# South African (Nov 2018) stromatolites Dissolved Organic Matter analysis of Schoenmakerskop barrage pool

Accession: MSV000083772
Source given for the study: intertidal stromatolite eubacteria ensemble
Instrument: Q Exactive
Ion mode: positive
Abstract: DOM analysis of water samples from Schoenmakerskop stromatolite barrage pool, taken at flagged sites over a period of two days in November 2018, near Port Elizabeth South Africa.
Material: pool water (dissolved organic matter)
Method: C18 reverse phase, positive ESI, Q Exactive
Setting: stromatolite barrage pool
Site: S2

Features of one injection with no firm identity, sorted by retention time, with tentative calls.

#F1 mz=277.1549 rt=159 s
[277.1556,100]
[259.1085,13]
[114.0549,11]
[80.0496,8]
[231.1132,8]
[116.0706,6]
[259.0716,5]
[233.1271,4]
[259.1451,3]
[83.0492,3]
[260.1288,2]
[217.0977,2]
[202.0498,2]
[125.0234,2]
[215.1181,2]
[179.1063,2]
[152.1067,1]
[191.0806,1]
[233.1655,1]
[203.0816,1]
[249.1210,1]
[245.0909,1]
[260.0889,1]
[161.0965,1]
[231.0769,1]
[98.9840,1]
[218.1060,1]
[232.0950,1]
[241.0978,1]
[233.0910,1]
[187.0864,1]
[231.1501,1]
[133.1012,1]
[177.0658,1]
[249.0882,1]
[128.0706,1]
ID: Tentative composition C15H21N2O3+. This ion alone may not settle the call. Estimated probability 0.59.
Peaks: 277.1556 C15H21N2O3+ precursor | 260.1288 C15H18NO3+ (NH3 lost) | 233.1655 C14H21N2O+ (CO2 lost) | 233.0910 C12H13N2O3+ (C3H8 lost) | 231.1132 C13H15N2O2+ (C2H6O lost) | 217.0977 C12H13N2O2+ (C3H8O lost) | 215.1181 C13H15N2O+ (C2H6O2 lost) | 203.0816 C11H11N2O2+ (C4H10O lost) | 191.0806 C10H11N2O2+ (C5H10O lost) | 187.0864 C11H11N2O+ (C4H10O2 lost) | 179.1063 C11H15O2+ (C4H6N2O lost) | 177.0658 C9H9N2O2+ (C6H12O lost) | 161.0965 C11H13O+ (C4H8N2O2 lost) | 152.1067 C9H14NO+ (C6H7NO2 lost) | 133.1012 C10H13+ (C5H8N2O3 lost) | 128.0706 C6H10NO2+ (C9H11NO lost) | 125.0234 C6H5O3+ (C9H16N2 lost) | 116.0706 C5H10NO2+ (C10H11NO lost) | 114.0549 C5H8NO2+ (C10H13NO lost) | 83.0492 C5H7O+ (C10H14N2O2 lost) | 80.0496 C5H6N+ (C10H15NO3 lost)

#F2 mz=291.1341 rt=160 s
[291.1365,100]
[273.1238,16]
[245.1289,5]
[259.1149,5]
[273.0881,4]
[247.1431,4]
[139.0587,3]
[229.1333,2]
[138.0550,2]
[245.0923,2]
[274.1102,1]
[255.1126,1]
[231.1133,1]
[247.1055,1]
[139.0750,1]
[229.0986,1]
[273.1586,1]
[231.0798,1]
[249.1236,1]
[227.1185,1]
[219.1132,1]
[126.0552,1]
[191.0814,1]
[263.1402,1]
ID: Losses from the precursor: H2O to 273.1238, CO2 to 247.1431, CH2O2 to 245.1289. Formula candidates: C15H19N2O4+ (score 0.93, explains 53%). If right, neutral C15H18N2O4, [M+H]+. Under C15H19N2O4+: fragments: 273.1238 C15H17N2O3+, 255.1126 C15H15N2O2+, 249.1236 C13H17N2O3+, 247.1431 C14H19N2O2+, 245.1289 C14H17N2O2+, 245.0923 C13H13N2O3+, 231.1133 C13H15N2O2+, 229.1333 C14H17N2O+, 227.1185 C14H15N2O+, 219.1132 C12H15N2O2+, 191.0814 C10H11N2O2+, 139.0750 C8H11O2+, 138.0550 C7H8NO2+, 126.0552 C6H8NO2+. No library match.

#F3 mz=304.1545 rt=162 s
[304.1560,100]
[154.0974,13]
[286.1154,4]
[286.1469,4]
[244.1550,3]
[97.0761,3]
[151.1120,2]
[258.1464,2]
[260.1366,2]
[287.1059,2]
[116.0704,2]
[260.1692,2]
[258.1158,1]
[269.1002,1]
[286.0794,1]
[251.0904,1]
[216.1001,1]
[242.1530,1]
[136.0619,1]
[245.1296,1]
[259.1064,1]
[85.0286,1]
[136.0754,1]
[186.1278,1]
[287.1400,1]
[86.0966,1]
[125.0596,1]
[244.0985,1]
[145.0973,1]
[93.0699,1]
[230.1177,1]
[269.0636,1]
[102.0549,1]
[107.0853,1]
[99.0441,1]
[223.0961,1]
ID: By mass alone: 154.0974 C7H12N3O+, 151.1120 C10H15O+, 145.0973 C6H13N2O2+, 136.0754 C8H10NO+, 136.0619 C5H6N5+, 125.0596 C7H9O2+, 116.0704 C5H10NO2+, 107.0853 C8H11+, 102.0549 C4H8NO2+, 99.0441 C5H7O2+, 97.0761 C5H9N2+, 93.0699 C7H9+, 86.0966 C5H12N+, 85.0286 C4H5O2+. Formula: undetermined. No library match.

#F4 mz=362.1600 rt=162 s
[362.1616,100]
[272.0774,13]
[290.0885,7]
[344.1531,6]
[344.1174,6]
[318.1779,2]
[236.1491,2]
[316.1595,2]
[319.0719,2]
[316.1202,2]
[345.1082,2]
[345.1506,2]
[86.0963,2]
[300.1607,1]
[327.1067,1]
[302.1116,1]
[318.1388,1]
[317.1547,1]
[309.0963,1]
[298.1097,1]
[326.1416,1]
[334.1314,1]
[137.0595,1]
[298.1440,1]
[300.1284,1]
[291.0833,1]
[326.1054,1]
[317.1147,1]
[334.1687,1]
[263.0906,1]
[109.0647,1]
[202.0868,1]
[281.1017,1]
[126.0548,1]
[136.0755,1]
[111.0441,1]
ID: By mass alone: 136.0755 C8H10NO+, 126.0548 C6H8NO2+, 111.0441 C6H7O2+, 109.0647 C7H9O+, 86.0963 C5H12N+. Formula: undetermined. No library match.

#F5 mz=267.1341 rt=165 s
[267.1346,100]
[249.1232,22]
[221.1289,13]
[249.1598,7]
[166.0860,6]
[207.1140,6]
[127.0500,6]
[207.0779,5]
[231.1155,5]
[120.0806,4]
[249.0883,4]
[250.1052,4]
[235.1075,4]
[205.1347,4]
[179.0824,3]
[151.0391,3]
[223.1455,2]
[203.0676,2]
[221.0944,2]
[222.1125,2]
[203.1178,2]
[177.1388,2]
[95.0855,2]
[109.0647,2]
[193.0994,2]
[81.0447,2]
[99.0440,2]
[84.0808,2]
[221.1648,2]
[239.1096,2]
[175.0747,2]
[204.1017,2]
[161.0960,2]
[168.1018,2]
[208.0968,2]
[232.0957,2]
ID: Tentative composition C13H19N2O4+. Estimated probability 0.81.
Peaks: 267.1346 C13H19N2O4+ precursor | 249.1232 C13H17N2O3+ (H2O lost) | 235.1075 C12H15N2O3+ (CH4O lost) | 232.0957 C13H14NO3+ (H2O + NH3 lost) | 222.1125 C12H16NO3+ (CH3NO lost) | 221.1289 C12H17N2O2+ (CH2O2 lost) | 208.0968 C11H14NO3+ (C2H5NO lost) | 204.1017 C12H14NO2+ (CH5NO2 lost) | 203.1178 C12H15N2O+ (CH2O2 + H2O lost) | 179.0824 C9H11N2O2+ (C4H8O2 lost) | 177.1388 C11H17N2+ (C2H2O4 lost) | 175.0747 C11H11O2+ (C2H8N2O2 lost) | 168.1018 C9H14NO2+ (C4H5NO2 lost) | 166.0860 C9H12NO2+ (C4H7NO2 lost) | 161.0960 C11H13O+ (C2H6N2O3 lost) | 151.0391 C8H7O3+ (C5H12N2O lost) | 127.0500 C5H7N2O2+ (C8H12O2 lost) | 120.0806 C8H10N+ (C5H9NO4 lost) | 109.0647 C7H9O+ (C6H10N2O3 lost) | 99.0440 C5H7O2+ (C8H12N2O2 lost) | 95.0855 C7H11+ (C6H8N2O4 lost) | 84.0808 C5H10N+ (C8H9NO4 lost) | 81.0447 C4H5N2+ (C9H14O4 lost)

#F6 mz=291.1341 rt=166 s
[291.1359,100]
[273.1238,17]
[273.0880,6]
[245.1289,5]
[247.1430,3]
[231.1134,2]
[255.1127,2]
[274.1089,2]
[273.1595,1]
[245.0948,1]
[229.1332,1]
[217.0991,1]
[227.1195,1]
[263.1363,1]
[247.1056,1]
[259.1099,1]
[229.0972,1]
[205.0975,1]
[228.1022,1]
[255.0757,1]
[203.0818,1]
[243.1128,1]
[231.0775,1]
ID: Losses from the precursor: H2O to 273.1238, CO2 to 247.1430, CH2O2 to 245.1289, C2H4O2 to 231.1134. Formula: undetermined. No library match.

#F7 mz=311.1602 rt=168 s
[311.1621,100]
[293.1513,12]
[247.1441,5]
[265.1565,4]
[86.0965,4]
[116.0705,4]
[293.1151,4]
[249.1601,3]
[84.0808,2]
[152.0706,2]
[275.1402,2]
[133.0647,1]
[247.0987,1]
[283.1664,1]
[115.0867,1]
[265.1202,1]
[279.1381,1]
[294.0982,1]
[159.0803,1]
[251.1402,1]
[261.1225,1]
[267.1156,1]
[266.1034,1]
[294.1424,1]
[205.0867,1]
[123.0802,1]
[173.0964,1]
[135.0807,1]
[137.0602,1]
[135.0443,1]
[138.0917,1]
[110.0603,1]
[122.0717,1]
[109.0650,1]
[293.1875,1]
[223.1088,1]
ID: Losses from the precursor: CH2O2 + H2O to 247.1441. By mass alone: 152.0706 C8H10NO2+, 138.0917 C8H12NO+, 135.0807 C9H11O+, 123.0802 C8H11O+, 122.0717 C6H8N3+, 116.0705 C5H10NO2+, 115.0867 C5H11N2O+, 110.0603 C6H8NO+, 109.0650 C7H9O+, 86.0965 C5H12N+, 84.0808 C5H10N+. Often a marker: 86.0965 (leucine or isoleucine immonium), 84.0808 (lysine or pipecolate immonium); isomers are possible. Formula: undetermined. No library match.

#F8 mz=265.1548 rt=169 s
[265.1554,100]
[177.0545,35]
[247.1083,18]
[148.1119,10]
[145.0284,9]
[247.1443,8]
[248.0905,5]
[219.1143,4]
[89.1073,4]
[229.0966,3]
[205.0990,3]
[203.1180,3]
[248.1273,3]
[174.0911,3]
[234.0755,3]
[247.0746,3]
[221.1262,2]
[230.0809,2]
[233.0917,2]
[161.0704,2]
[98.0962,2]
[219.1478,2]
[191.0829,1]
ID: [M+H]+ of C14H20N2O3, probably Feruloylputrescine, COc1cc(C=CC(=O)NCCCCN)ccc1O. Class: Cinnamic acids and derivatives. Estimated probability 0.73.
Ranked candidates for C14H20N2O3 [M+H]+: Feruloylputrescine, COc1cc(C=CC(=O)NCCCCN)ccc1O 0.73 | COc1ccc(C=CC(=O)NCCCCN)cc1O 0.03 | not listed 0.24
Peaks: 265.1554 C14H21N2O3+ precursor | 248.1273 C14H18NO3+ (NH3 lost) | 247.1443 C14H19N2O2+ (H2O lost) | 203.1180 C12H15N2O+ (C2H6O2 lost) | 177.0545 C10H9O3+ feruloyl acylium | 174.0911 C11H12NO+ (C3H9NO2 lost) | 161.0704 C9H9N2O+ (C5H12O2 lost) | 148.1119 C10H14N+ (C4H7NO3 lost) | 145.0284 C9H5O2+ (C5H16N2O lost) | 98.0962 C6H12N+ (C8H9NO3 lost) | 89.1073 C4H13N2+ from *NCCCCN

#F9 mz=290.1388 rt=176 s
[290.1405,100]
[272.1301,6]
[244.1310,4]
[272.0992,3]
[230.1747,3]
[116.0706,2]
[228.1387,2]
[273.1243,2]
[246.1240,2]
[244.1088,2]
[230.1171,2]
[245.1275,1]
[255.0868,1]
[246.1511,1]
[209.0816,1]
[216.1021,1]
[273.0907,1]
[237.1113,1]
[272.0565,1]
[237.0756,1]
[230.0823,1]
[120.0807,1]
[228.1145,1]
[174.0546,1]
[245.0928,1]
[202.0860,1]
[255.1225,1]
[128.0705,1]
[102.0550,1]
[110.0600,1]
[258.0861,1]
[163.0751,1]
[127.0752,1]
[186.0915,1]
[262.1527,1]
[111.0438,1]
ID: Losses from the precursor: C2H4O2 to 230.1171. By mass alone: 128.0705 C6H10NO2+, 127.0752 C7H11O2+, 120.0807 C8H10N+, 116.0706 C5H10NO2+, 111.0438 C6H7O2+, 110.0600 C6H8NO+, 102.0550 C4H8NO2+. Often a marker: 120.0807 (phenylalanine immonium); isomers are possible. Formula: undetermined. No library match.

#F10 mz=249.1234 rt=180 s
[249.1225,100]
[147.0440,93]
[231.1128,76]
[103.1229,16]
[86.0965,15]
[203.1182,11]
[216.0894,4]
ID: Ion formula C13H17N2O3+; adduct and structure open. A better scan would help confirm this. Estimated probability 0.95.
Peaks: 249.1225 C13H17N2O3+ precursor | 231.1128 C13H15N2O2+ (H2O lost) | 203.1182 C12H15N2O+ (CH2O2 lost) | 147.0440 C9H7O2+ (C4H10N2O lost) | 86.0965 C5H12N+ (C8H5NO3 lost)

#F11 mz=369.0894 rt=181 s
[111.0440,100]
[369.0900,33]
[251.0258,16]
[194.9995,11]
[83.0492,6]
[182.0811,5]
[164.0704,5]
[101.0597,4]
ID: By mass alone: 111.0440 C6H7O2+, 83.0492 C5H7O+. Formula candidates: C10H17N4O11+ (score 0.16, explains 85%). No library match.

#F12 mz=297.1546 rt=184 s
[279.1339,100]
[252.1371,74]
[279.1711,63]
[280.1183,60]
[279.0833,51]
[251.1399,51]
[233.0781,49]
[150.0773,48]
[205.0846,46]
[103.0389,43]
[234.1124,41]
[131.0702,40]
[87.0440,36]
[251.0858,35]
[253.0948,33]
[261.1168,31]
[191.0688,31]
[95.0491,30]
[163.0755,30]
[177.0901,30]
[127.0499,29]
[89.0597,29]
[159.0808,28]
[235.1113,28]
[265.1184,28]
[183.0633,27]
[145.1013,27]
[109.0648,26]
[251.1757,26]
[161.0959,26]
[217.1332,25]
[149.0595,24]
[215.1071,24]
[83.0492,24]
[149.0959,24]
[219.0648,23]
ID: Tentative composition C12H25O8+. A better scan would help confirm this.

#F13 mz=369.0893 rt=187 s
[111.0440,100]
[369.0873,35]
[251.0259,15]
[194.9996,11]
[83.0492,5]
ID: Formula candidates: C20H18O5P+ (score 0.63, explains 86%). If right, neutral C20H17O5P, [M+H]+. Under C20H18O5P+: fragment formulas: 111.0440 C6H7O2+, 83.0492 C5H7O+. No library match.

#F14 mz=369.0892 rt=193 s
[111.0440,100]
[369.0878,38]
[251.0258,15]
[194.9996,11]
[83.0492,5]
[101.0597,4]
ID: Formula candidates: C20H18O5P+ (score 0.59, explains 78%). If right, neutral C20H17O5P, [M+H]+. Under C20H18O5P+: fragments: 111.0440 C6H7O2+, 101.0597 C5H9O2+, 83.0492 C5H7O+. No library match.

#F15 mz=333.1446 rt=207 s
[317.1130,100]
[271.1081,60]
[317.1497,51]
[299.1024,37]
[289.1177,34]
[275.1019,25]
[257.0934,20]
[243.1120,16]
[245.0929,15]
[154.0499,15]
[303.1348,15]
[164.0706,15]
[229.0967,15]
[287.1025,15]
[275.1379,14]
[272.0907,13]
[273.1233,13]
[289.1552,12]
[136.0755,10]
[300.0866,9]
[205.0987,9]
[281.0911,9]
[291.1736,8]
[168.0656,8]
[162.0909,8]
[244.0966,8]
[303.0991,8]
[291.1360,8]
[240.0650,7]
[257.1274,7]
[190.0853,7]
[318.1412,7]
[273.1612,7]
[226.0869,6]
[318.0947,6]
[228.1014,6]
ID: Ion formula C17H21N2O5+; adduct and structure open. A better scan would help confirm this. Estimated probability 0.92.
Peaks: 317.1130 C16H17N2O5+ (CH4 lost) | 299.1024 C16H15N2O4+ (CH6O lost) | 289.1552 C16H21N2O3+ (CO2 lost) | 289.1177 C15H17N2O4+ (C2H4O lost) | 287.1025 C15H15N2O4+ (C2H6O lost) | 281.0911 C16H13N2O3+ (CH8O2 lost) | 275.1379 C15H19N2O3+ (C2H2O2 lost) | 275.1019 C14H15N2O4+ (C3H6O lost) | 273.1233 C15H17N2O3+ (C2H4O2 lost) | 272.0907 C15H14NO4+ (C2H7NO lost) | 271.1081 C15H15N2O3+ (C2H6O2 lost) | 257.1274 C15H17N2O2+ (C2H4O3 lost) | 245.0929 C13H13N2O3+ (C4H8O2 lost) | 244.0966 C14H14NO3+ (C3H7NO2 lost) | 243.1120 C14H15N2O2+ (C3H6O3 lost) | 240.0650 C14H10NO3+ (C3H11NO2 lost) | 229.0967 C13H13N2O2+ (C4H8O3 lost) | 228.1014 C14H14NO2+ (C3H7NO3 lost) | 226.0869 C14H12NO2+ (C3H9NO3 lost) | 190.0853 C11H12NO2+ (C6H9NO3 lost) | 168.0656 C8H10NO3+ (C9H11NO2 lost) | 164.0706 C9H10NO2+ (C8H11NO3 lost) | 162.0909 C10H12NO+ (C7H9NO4 lost) | 154.0499 C7H8NO3+ (C10H13NO2 lost) | 136.0755 C8H10NO+ (C9H11NO4 lost)

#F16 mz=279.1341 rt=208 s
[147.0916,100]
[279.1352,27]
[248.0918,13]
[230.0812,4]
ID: [M+H]+ of C14H18N2O4, probably alpha-ribazole, Cc1cc2ncn(C3OC(CO)C(O)C3O)c2cc1C. Class: Nucleoside and nucleotide analogues. Estimated probability 0.80.
Ranked candidates for C14H18N2O4 [M+H]+: alpha-ribazole, Cc1cc2ncn(C3OC(CO)C(O)C3O)c2cc1C 0.80 | not listed 0.20
Peaks: 279.1352 C14H19N2O4+ precursor | 248.0918 C13H14NO4+ (CH5N lost) | 230.0812 C13H12NO3+ (CH7NO lost) | 147.0916 C9H11N2+ from *n1cnc2cc(C)c(C)cc21
